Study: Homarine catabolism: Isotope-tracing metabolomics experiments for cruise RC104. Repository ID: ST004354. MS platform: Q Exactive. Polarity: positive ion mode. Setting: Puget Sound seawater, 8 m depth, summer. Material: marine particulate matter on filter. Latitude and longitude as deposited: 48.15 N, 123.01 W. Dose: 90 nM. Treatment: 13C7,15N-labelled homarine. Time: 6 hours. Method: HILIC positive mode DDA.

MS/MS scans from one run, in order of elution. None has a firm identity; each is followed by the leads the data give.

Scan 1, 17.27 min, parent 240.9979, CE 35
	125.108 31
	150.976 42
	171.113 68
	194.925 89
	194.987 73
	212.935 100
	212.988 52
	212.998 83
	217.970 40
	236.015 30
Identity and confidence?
No confident match or formula. The spectrum may be mixed.

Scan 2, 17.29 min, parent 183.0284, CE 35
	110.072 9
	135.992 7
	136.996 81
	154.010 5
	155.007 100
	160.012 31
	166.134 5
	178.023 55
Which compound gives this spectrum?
Not annotated.

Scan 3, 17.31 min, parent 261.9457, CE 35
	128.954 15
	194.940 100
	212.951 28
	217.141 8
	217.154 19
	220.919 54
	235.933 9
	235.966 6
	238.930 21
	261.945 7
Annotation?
Reads as inorganic or metal-containing ion.

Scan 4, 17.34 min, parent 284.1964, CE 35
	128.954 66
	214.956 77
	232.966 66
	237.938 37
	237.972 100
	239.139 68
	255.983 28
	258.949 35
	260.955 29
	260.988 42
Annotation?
Reads as inorganic or metal-containing ion.

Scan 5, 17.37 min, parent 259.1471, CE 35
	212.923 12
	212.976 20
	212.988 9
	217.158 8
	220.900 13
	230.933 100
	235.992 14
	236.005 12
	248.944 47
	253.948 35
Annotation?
Reads as inorganic or metal-containing ion.

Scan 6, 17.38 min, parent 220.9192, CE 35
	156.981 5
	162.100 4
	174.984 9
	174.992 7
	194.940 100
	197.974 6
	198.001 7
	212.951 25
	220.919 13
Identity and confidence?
Reads as inorganic or metal-containing ion. The spectrum may be mixed.

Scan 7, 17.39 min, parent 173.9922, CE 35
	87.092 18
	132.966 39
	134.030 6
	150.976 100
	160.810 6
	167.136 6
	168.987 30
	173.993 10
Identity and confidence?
Reads as inorganic or metal-containing ion.

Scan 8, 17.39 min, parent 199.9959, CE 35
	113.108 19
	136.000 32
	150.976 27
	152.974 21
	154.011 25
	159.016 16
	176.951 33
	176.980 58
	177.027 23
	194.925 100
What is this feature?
Reads as inorganic or metal-containing ion. This scan alone may not settle the call.

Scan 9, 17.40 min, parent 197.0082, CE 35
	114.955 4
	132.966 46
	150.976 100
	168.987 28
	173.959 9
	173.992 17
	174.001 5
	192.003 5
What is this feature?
Reads as inorganic or metal-containing ion.

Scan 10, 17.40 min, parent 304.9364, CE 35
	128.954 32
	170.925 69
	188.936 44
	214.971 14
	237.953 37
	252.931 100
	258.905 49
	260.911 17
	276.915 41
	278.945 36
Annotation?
Reads as inorganic or metal-containing ion.

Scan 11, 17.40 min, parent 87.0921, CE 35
	70.066 100 <C4H8N+>
	87.092 20 <precursor>
Which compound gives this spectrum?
C4H11N2+; most likely C4H10N2 as [M+H]+. No structure assigned.

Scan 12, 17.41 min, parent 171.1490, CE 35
	72.045 33 <C3H6NO+>
	83.086 10 <C6H11+>
	89.072 49 <C3H9N2O+>
	125.107 100 <C7H13N2+>
	130.933 4
	148.943 14
	166.954 6
	171.149 79 <precursor>
Annotation?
C9H19N2O+; most likely C9H18N2O as [M+H]+. No structure assigned. This scan alone may not settle the call. The spectrum may be mixed.
Structure candidates for C9H18N2O [M+H]+, most likely first: 3-Cyclohexyl-1,1-dimethylurea, CN(C)C(=O)NC1CCCCC1 (14%); none of these (86%)

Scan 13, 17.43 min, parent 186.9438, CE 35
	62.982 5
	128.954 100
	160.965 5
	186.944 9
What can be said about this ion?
Reads as inorganic or metal-containing ion.

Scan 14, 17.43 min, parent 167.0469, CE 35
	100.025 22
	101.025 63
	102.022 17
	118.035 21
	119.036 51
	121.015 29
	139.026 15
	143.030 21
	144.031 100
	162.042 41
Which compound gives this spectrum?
Unknown.

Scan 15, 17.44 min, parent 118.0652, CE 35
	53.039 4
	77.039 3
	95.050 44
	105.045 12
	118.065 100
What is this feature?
Ion formula probably C8H8N+.
